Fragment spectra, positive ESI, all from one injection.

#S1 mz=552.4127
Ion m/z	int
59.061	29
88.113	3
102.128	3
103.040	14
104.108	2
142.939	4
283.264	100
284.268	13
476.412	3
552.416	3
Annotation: Likely CCCCCCCCCCCCCCCC(=O)OCCOCCOCCOCCOCCOCC(=O)O or a close isomer (C28H54O9, [M+NH4]+). (p = 0.72). Retention 5.7 min.
Peak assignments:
103.040 C4H7O3+
283.264 C18H35O2+
552.416 C28H58NO9+ (precursor)
Structure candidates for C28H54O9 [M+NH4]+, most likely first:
CCCCCCCCCCCCCCCC(=O)OCCOCCOCCOCCOCCOCC(=O)O (0.72)
not listed (0.28)

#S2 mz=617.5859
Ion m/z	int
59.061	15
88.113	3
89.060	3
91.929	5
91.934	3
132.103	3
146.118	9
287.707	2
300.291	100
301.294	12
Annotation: By mass alone: 59.061 C2H7N2+. Candidate ion formulas, none certain: C36H77N2O5+ (score 0.14, explains 73%). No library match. Retention 5.7 min.

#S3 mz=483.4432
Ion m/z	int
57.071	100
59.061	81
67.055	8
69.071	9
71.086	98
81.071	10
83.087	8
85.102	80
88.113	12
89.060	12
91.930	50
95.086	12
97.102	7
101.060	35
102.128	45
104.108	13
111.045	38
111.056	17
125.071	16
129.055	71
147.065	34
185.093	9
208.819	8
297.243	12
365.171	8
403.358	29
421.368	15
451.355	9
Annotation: Ion C30H59O4+, likely [M+H]+ of C30H58O4; structure open. Likely class: Fatty Acyls. (p = 0.77). Retention 5.8 min.
Peak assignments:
57.071 C4H9+
67.055 C5H7+
69.071 C5H9+
71.086 C5H11+
81.071 C6H9+
83.087 C6H11+
85.102 C6H13+
95.086 C7H11+
97.102 C7H13+
101.060 C5H9O2+
111.045 C6H7O2+
129.055 C6H9O3+
147.065 C6H11O4+
297.243 C18H33O3+
403.358 C27H47O2+ (loss of C3H12O2)
421.368 C27H49O3+ (loss of C3H10O)

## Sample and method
Organism: Homo sapiens
Acquired on: Q-Exactive
Preparation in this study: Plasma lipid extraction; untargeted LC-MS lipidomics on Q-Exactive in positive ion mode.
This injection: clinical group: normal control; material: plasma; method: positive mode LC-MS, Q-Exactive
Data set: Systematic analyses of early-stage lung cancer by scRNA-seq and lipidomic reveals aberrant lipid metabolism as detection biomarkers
